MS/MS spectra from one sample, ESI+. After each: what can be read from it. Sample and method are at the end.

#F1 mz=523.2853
70.0655 43 C4H8N+
72.0812 20 C4H10N+
84.0809 15 C5H10N+
86.0967 25 C5H12N+
110.0712 18 C5H8N3+
120.0808 16 C8H10N+
129.1024 20 C6H13N2O+
278.1845 14 C13H25N3NaO2+
452.2481 62 C19H35N5NaO6+ (loss of C3H5NO)
523.2853 100 precursor
Assignment: Ion C22H40N6NaO7+, likely [M+Na]+ of C22H40N6O7; structure open. Confidence 0.76. Retention 134 s.

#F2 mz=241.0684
159.0655 35 C7H11O4+ (loss of C2H3NaO2)
181.0472 100 C7H10NaO4+ (loss of C2H4O2)
241.0686 71 precursor
Assignment: Likely triacetin, CC(=O)OCC(COC(C)=O)OC(C)=O (C9H14O6, [M+Na]+). Likely class: Glycerolipids. Confidence 0.78. Retention 103 s.
Structure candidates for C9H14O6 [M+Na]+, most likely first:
  triacetin, CC(=O)OCC(COC(C)=O)OC(C)=O: 0.78
  something else: 0.22

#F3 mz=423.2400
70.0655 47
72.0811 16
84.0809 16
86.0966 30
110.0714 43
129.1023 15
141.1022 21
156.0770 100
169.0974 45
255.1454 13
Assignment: Fragments with one fitting formula: 169.0974 C8H13N2O2+, 156.0770 C6H10N3O2+, 141.1022 C7H13N2O+, 129.1023 C6H13N2O+, 110.0714 C5H8N3+, 86.0966 C5H12N+, 84.0809 C5H10N+, 72.0811 C4H10N+, 70.0655 C4H8N+. Possible markers: 110.0714 (histidine immonium), 86.0966 (leucine or isoleucine immonium), 84.0809 (lysine or pipecolate immonium). Retention 143 s.

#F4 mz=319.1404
70.0654 12 C4H8N+
84.0811 10 C5H10N+
86.0967 25 C5H12N+
130.0654 42 C9H8N+
146.0604 10 C9H8NO+
159.0920 10 C10H11N2+
188.0709 100 C11H10NO2+
243.0756 25
260.1028 11 C13H14N3O3+ (loss of C2H5NO)
285.0877 24
Assignment: [M+H]+ of C15H18N4O4; probably Asn-Trp, NC(=O)CC(N)C(=O)NC(Cc1c[nH]c2ccccc12)C(=O)O or a near isomer. Likely class: Carboxylic acids and derivatives. Confidence 0.72. Retention 79 s.
Structure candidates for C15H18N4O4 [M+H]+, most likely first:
  Asn-Trp, NC(=O)CC(N)C(=O)NC(Cc1c[nH]c2ccccc12)C(=O)O: 0.72
  something else: 0.28

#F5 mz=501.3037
70.0655 18 C4H8N+
72.0811 23 C4H10N+
84.0444 12 C4H6NO+
86.0965 100 C5H12N+
101.0710 13 C4H9N2O+
171.1130 18 C8H15N2O2+
200.1032 31 C8H14N3O3+
201.0872 23 C8H13N2O4+
218.1134 18 C8H16N3O4+
242.1502 21 C11H20N3O3+
Assignment: Ion C22H41N6O7+, likely [M+H]+ of C22H40N6O7; structure open. Likely class: Carboxylic acids and derivatives. Confidence 0.73. Retention 135 s.

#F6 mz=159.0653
55.9349 20
57.0340 100 C3H5O+
61.0289 12 C2H5O2+ (loss of C5H6O2)
72.9374 9
102.0916 10
117.0548 12 C5H9O3+ (loss of C2H2O)
128.9509 19
135.9452 10
146.9617 14
159.0654 60 precursor
Assignment: Ion formula probably C7H11O4+. Confidence 0.74. Retention 94 s.
Structure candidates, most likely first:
  Glyceryl diacetate, CC(=O)OCC(CO)OC(C)=O as [M+H-H2O]+: 0.28
  (3-acetyloxy-2-hydroxypropyl) acetate, CC(=O)OCC(O)COC(C)=O as [M+H-H2O]+: 0.06
  2-acetyloxyprop-1-enyl acetate, CC(=O)OC=C(C)OC(C)=O as [M+H]+: 0.03
  something else: 0.63

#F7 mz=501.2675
70.0655 100 C4H8N+
72.0810 36 C4H10N+
84.0446 9 C4H6NO+
84.0809 28 C5H10N+
86.0964 46 C5H12N+
87.0554 25 C3H7N2O+
129.1021 25 C6H13N2O+
197.1275 7
229.1552 72 C11H21N2O3+
410.7824 6
Assignment: Ion formula probably C21H37N6O8+. Confidence 0.57. Retention 118 s.

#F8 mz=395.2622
70.0654 65 C4H8N+
72.0811 30 C4H10N+
84.0445 30 C4H6NO+
84.0809 37 C5H10N+
86.0967 58 C5H12N+
110.0713 18 C5H8N3+
120.0808 15 C8H10N+
129.1022 54 C6H13N2O+
136.0760 13 C8H10NO+
395.2646 100 precursor
Assignment: Ion formula probably C20H35N4O4+. Confidence 0.58. Retention 119 s.

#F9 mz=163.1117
55.9348 6
105.0336 7 C7H5O+ (loss of C4H10)
116.0498 6
116.9663 23
119.0860 5 C9H11+ (loss of C2H4O)
120.0888 5
121.0649 100 C8H9O+ (loss of C3H6)
134.0600 7
139.9820 32
163.1117 48 precursor
Assignment: Ion C11H15O+, likely [M+H]+ of C11H14O; structure open. Confidence 0.88. Retention 106 s.
Structure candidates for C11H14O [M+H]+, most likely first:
  4'-Isopropylacetophenone, CC(=O)c1ccc(C(C)C)cc1: 0.44
  something else: 0.56

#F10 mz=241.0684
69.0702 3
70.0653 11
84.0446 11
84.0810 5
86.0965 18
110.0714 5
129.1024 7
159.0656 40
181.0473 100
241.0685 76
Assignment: Losses from the precursor: C2H4O2 to 181.0473. Fragments with one fitting formula: 159.0656 C7H11O4+, 110.0714 C5H8N3+, 84.0446 C4H6NO+, 70.0653 C4H8N+. Retention 134 s.

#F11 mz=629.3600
70.0654 79 C4H8N+
72.0810 26 C4H10N+
84.0445 14 C4H6NO+
84.0809 42 C5H10N+
86.0965 100 C5H12N+
101.0710 26 C4H9N2O+
129.0659 24 C5H9N2O2+
129.1023 33 C6H13N2O+
131.1180 28 C6H15N2O+
240.0984 28 C10H14N3O4+
Assignment: Ion formula probably C27H49N8O9+. This scan alone may not settle the call. Confidence 0.70. Retention 135 s.

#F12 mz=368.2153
60.0448 8 C2H6NO+
70.0655 100 C4H8N+
72.0811 41 C4H10N+
84.0445 26 C4H6NO+
84.0810 55 C5H10N+
86.0965 71 C5H12N+
110.0714 22 C5H8N3+
120.0809 24 C8H10N+
129.1023 38 C6H13N2O+
368.2169 88 precursor
Assignment: Ion C16H31N3NaO5+, likely [M+Na]+ of C16H31N3O5; structure open. This scan alone may not settle the call. Confidence 0.85. Retention 132 s.

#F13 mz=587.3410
70.0655 100 C4H8N+
72.0811 25 C4H10N+
84.0445 12 C4H6NO+
84.0809 22 C5H10N+
86.0965 58 C5H12N+
110.0715 18 C5H8N3+
129.1024 30 C6H13N2O+
169.1333 29 C9H17N2O+
197.1286 16 C10H17N2O2+
316.1872 13 C14H26N3O5+
Assignment: Ion C26H47N6O9+, likely [M+H]+ of C26H46N6O9; structure open. This scan alone may not settle the call. Confidence 0.71. Retention 142 s.

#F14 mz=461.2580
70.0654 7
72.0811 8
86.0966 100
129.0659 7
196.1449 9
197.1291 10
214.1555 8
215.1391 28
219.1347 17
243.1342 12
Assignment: Fragments with one fitting formula: 129.0659 C5H9N2O2+, 86.0966 C5H12N+, 72.0811 C4H10N+, 70.0654 C4H8N+. Possible markers: 86.0966 (leucine or isoleucine immonium). Retention 111 s.

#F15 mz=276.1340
72.0810 4 C4H10N+
83.0608 4
86.0966 4
99.0555 5 C4H7N2O+
120.0809 14 C8H10N+
132.0812 5 C9H10N+
146.0602 15 C9H8NO+
188.0707 100 C11H10NO2+ (loss of C3H8N2O)
205.0973 44 C11H13N2O2+ (loss of C3H5NO)
276.1335 13 precursor
Assignment: [M+H]+ of C14H17N3O3; probably Alanyl-tryptophan, CC(N)C(=O)NC(Cc1c[nH]c2ccccc12)C(=O)O or a near isomer. Likely class: Carboxylic acids and derivatives. Confidence 0.72. Retention 83 s.
Structure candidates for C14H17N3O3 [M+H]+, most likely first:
  Alanyl-tryptophan, CC(N)C(=O)NC(Cc1c[nH]c2ccccc12)C(=O)O: 0.72
  something else: 0.28

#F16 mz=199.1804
55.0547 3
70.0655 4 C4H8N+
72.0447 5 C3H6NO+
72.0811 6 C4H10N+
74.0967 98 C4H12N+
86.0966 100 C5H12N+
100.0757 36 C5H10NO+ (loss of C6H13N)
176.9803 5
194.9420 4
199.1808 26 precursor
Assignment: The ion is C11H23N2O+. This scan alone may not settle the call. Confidence 0.96. Retention 86 s.

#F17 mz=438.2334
70.0655 100 C4H8N+
72.0810 46 C4H10N+
84.0444 25 C4H6NO+
84.0810 45 C5H10N+
86.0966 88 C5H12N+
110.0714 29 C5H8N3+
120.0808 27 C8H10N+
129.1024 53 C6H13N2O+
136.0758 22 C8H10NO+
438.2318 84 precursor
Assignment: Ion C18H33N5NaO6+, likely [M+Na]+ of C18H33N5O6; structure open. Confidence 0.76. Retention 137 s.

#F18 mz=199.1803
72.0446 4
72.0811 26 C4H10N+
74.0967 84 C4H12N+
83.0857 5 C6H11+
86.0965 100 C5H12N+
100.0757 35 C5H10NO+ (loss of C6H13N)
171.1166 3
199.1807 27 precursor
Assignment: The ion is C11H23N2O+. This scan alone may not settle the call. Confidence 0.92. Retention 117 s.

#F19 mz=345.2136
70.0655 65 C4H8N+
72.0811 100 C4H10N+
84.0446 14 C4H6NO+
84.0810 30 C5H10N+
86.0966 50 C5H12N+
110.0712 17 C5H8N3+
120.0810 15 C8H10N+
129.1021 28 C6H13N2O+
201.1235 16 C9H17N2O3+
214.1206 17
Assignment: Ion C15H29N4O5+, likely [M+H]+ of C15H28N4O5; structure open. Likely class: Polypeptides. Confidence 0.96. Retention 131 s.
Structure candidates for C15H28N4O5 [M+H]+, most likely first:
  Val-Asn-Ile, CCC(C)C(NC(=O)C(CC(N)=O)NC(=O)C(N)C(C)C)C(=O)O: 0.15
  something else: 0.85

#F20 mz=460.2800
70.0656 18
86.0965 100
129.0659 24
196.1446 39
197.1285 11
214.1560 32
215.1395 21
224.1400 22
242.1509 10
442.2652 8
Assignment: Fragments with one fitting formula: 129.0659 C5H9N2O2+, 86.0965 C5H12N+, 70.0656 C4H8N+. Possible markers: 86.0965 (leucine or isoleucine immonium), 70.0656 (proline immonium). Formula candidates: C25H38N3O5+ (score 0.48, explains 84%). Retention 94 s.

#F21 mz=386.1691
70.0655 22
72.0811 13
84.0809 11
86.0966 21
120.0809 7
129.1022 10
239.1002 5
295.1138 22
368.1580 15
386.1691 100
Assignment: Losses from the precursor: H2O to 368.1580. Fragments with one fitting formula: 129.1022 C6H13N2O+, 120.0809 C8H10N+, 86.0966 C5H12N+, 84.0809 C5H10N+, 72.0811 C4H10N+, 70.0655 C4H8N+. Possible markers: 120.0809 (phenylalanine immonium), 86.0966 (leucine or isoleucine immonium), 84.0809 (lysine or pipecolate immonium). Formula candidates: C18H25N3NaO5+ (score 0.09, explains 97%). Retention 147 s.

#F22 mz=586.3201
70.0654 100 C4H8N+
72.0810 31 C4H10N+
84.0445 11 C4H6NO+
84.0809 21 C5H10N+
86.0966 50 C5H12N+
110.0717 17 C5H8N3+
129.1023 22 C6H13N2O+
187.1081 37 C8H15N2O3+
230.1138 20 C9H16N3O4+
269.1249 10 C11H17N4O4+
Assignment: Ion C25H44N7O9+, likely [M+H]+ of C25H43N7O9; structure open. This scan alone may not settle the call. Confidence 0.77. Retention 130 s.

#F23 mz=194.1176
58.0656 18 C3H8N+
107.0492 3 C7H7O+ (loss of C4H9NO)
135.0441 64 C8H7O2+ (loss of C3H9N)
188.9247 4
194.1177 100 precursor
Assignment: [M]+ of C11H16NO2; best candidate, uncertain: (4-carboxyphenyl)methyl-trimethylazanium, C[N+](C)(C)Cc1ccc(C(=O)O)cc1. Confidence 0.58. Retention 105 s.
Structure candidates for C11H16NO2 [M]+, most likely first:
  (4-carboxyphenyl)methyl-trimethylazanium, C[N+](C)(C)Cc1ccc(C(=O)O)cc1: 0.58
  (3-carboxyphenyl)methyl-trimethylazanium, C[N+](C)(C)Cc1cccc(C(=O)O)c1: 0.06
  something else: 0.36

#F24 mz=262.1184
70.0656 26 C4H8N+
86.0966 62 C5H12N+
104.0529 18
130.0653 22 C9H8N+
132.0808 35 C9H10N+
146.0598 21 C9H8NO+
188.0709 100 C11H10NO2+ (loss of C2H6N2O)
205.0972 22 C11H13N2O2+ (loss of C2H3NO)
216.1144 19
244.1077 7 C13H14N3O2+ (loss of H2O)
Assignment: [M+H]+ of C13H15N3O3; probably Glycyl-tryptophan, NCC(=O)NC(Cc1c[nH]c2ccccc12)C(=O)O or a near isomer. Likely class: Carboxylic acids and derivatives. Confidence 0.72. Retention 87 s.
Structure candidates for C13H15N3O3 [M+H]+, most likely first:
  Glycyl-tryptophan, NCC(=O)NC(Cc1c[nH]c2ccccc12)C(=O)O: 0.72
  something else: 0.28

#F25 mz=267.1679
70.0654 40 C4H8N+
72.0812 17 C4H10N+
84.0809 13 C5H10N+
86.0967 13 C5H12N+
110.0712 24
120.0808 16 C8H10N+
129.1024 7 C6H13N2O+
154.0837 33 C6H13NNaO2+
170.0925 63
267.1685 100 precursor
Assignment: Ion C12H24N2NaO3+, likely [M+Na]+ of C12H24N2O3; structure open. Confidence 0.70. Retention 122 s.

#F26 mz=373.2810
70.0655 18 C4H8N+
72.0811 22 C4H10N+
84.0809 76 C5H10N+
86.0967 49 C5H12N+
101.1074 4 C5H13N2+
129.1023 100 C6H13N2O+
197.1648 8 C11H21N2O+
199.1801 9 C11H23N2O+
242.1865 9 C12H24N3O2+
373.2800 23 precursor
Assignment: Tentatively Lys-Ile-Leu, CCC(C)C(NC(=O)C(N)CCCCN)C(=O)NC(CC(C)C)C(=O)O or a related isomer (C18H36N4O4, [M+H]+). Likely class: Polypeptides. Confidence 0.52. Retention 114 s.

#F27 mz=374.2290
70.0655 10 C4H8N+
72.0811 10 C4H10N+
84.0809 4 C5H10N+
86.0965 100 C5H12N+
87.1004 4
129.1027 5 C6H13N2O+
148.0606 13 C5H10NO4+
199.1808 50 C11H23N2O+
227.1763 12 C12H23N2O2+
261.1463 8
Assignment: Tentatively Ile-Ile-Glu, CCC(C)C(N)C(=O)NC(C(=O)NC(CCC(=O)O)C(=O)O)C(C)CC or a related isomer (C17H31N3O6, [M+H]+). Confidence 0.51. Retention 101 s.
Structure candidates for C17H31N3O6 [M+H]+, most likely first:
  Ile-Ile-Glu, CCC(C)C(N)C(=O)NC(C(=O)NC(CCC(=O)O)C(=O)O)C(C)CC: 0.17
  Leu-Leu-Glu, CC(C)CC(N)C(=O)NC(CC(C)C)C(=O)NC(CCC(=O)O)C(=O)O: 0.10
  Ile-Leu-Glu, CCC(C)C(N)C(=O)NC(CC(C)C)C(=O)NC(CCC(=O)O)C(=O)O: 0.07
  Leu-Ile-Glu, CCC(C)C(NC(=O)C(N)CC(C)C)C(=O)NC(CCC(=O)O)C(=O)O: 0.05
  something else: 0.61

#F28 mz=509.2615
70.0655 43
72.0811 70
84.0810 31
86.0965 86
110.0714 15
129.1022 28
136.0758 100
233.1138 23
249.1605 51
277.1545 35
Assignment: Fragments with one fitting formula: 136.0758 C8H10NO+, 129.1022 C6H13N2O+, 110.0714 C5H8N3+, 86.0965 C5H12N+, 84.0810 C5H10N+, 72.0811 C4H10N+, 70.0655 C4H8N+. Possible markers: 136.0758 (tyrosine immonium), 110.0714 (histidine immonium), 86.0965 (leucine or isoleucine immonium). Retention 131 s.

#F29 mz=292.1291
60.0449 15 C2H6NO+
70.0654 5 C4H8N+
115.0504 10 C4H7N2O2+
130.0649 7 C9H8N+
132.0809 10 C9H10N+
146.0599 15 C9H8NO+
188.0708 100 C11H10NO2+
205.0975 38 C11H13N2O2+ (loss of C3H5NO2)
246.1235 9 C13H16N3O2+ (loss of CH2O2)
292.1289 11 precursor
Assignment: [M+H]+ of C14H17N3O4; probably NC(CO)C(=O)NC(Cc1c[nH]c2ccccc12)C(=O)O or a near isomer. Likely class: Carboxylic acids and derivatives. Confidence 0.74. Retention 75 s.
Structure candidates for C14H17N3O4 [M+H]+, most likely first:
  NC(CO)C(=O)NC(Cc1c[nH]c2ccccc12)C(=O)O: 0.74
  something else: 0.26

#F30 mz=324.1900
70.0655 64 C4H8N+
72.0810 37 C4H10N+
84.0444 10 C4H6NO+
84.0809 57 C5H10N+
86.0965 82 C5H12N+
110.0714 25 C5H8N3+
129.1024 47 C6H13N2O+
211.1051 34 C8H16N2NaO3+
225.1214 40 C9H18N2NaO3+ (loss of C5H9NO)
324.1898 100 precursor
Assignment: Ion formula probably C14H27N3NaO4+. Confidence 0.61. Retention 124 s.

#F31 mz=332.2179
70.0655 21 C4H8N+
72.0811 24 C4H10N+
74.0602 9 C3H8NO+
84.0810 13 C5H10N+
86.0966 26 C5H12N+
101.0708 18 C4H9N2O+
129.1022 17 C6H13N2O+
173.1286 100 C8H17N2O2+
187.1444 10 C9H19N2O2+
201.1235 25 C9H17N2O3+
Assignment: Ion C15H30N3O5+, likely [M+H]+ of C15H29N3O5; structure open. Confidence 0.96. Retention 116 s.
Structure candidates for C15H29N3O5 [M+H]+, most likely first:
  Thr-Val-Leu, CC(C)CC(NC(=O)C(NC(=O)C(N)C(C)O)C(C)C)C(=O)O: 0.20
  Thr-Val-Ile, CCC(C)C(NC(=O)C(NC(=O)C(N)C(C)O)C(C)C)C(=O)O: 0.14
  something else: 0.66

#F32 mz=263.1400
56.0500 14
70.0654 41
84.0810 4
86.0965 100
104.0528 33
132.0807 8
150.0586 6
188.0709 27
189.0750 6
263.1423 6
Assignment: Fragments with one fitting formula: 132.0807 C9H10N+, 86.0965 C5H12N+, 70.0654 C4H8N+, 56.0500 C3H6N+. Possible markers: 86.0965 (leucine or isoleucine immonium), 70.0654 (proline immonium). Retention 87 s.

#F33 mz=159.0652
55.9350 25
57.0340 100 C3H5O+
61.0289 11 C2H5O2+ (loss of C5H6O2)
90.9479 8
102.0914 12
117.0548 12 C5H9O3+ (loss of C2H2O)
128.9507 17
135.9454 11
146.9615 15
159.0654 56 precursor
Assignment: Ion formula probably C7H11O4+. Confidence 0.74. Retention 125 s.
Structure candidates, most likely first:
  Glyceryl diacetate, CC(=O)OCC(CO)OC(C)=O as [M+H-H2O]+: 0.28
  (3-acetyloxy-2-hydroxypropyl) acetate, CC(=O)OCC(O)COC(C)=O as [M+H-H2O]+: 0.06
  2-acetyloxyprop-1-enyl acetate, CC(=O)OC=C(C)OC(C)=O as [M+H]+: 0.03
  something else: 0.63

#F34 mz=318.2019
60.0450 5 C2H6NO+
70.0657 19 C4H8N+
72.0811 25 C4H10N+
84.0810 19 C5H10N+
86.0965 26 C5H12N+
87.0554 6 C3H7N2O+
129.1023 18 C6H13N2O+
159.1130 100 C7H15N2O2+
173.1297 5
187.1079 18 C8H15N2O3+
Assignment: Tentatively Ser-Val-Leu, CC(C)CC(NC(=O)C(NC(=O)C(N)CO)C(C)C)C(=O)O or a related isomer (C14H27N3O5, [M+H]+). Likely class: Carboxylic acids and derivatives. Confidence 0.51. Retention 118 s.
Structure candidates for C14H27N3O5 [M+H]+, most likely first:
  Ser-Val-Ile, CCC(C)C(NC(=O)C(NC(=O)C(N)CO)C(C)C)C(=O)O: 0.20
  Ser-Val-Leu, CC(C)CC(NC(=O)C(NC(=O)C(N)CO)C(C)C)C(=O)O: 0.15
  Ser-Leu-Val, CC(C)CC(NC(=O)C(N)CO)C(=O)NC(C(=O)O)C(C)C: 0.07
  something else: 0.58

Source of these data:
Source: Mus musculus
Mass spectrometer: Q Exactive
Preparation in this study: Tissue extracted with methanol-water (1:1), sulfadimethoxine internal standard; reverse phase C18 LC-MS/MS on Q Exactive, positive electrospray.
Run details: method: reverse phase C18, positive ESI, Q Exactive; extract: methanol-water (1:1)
Data set: ABX 3D Mouse Plates 1-16
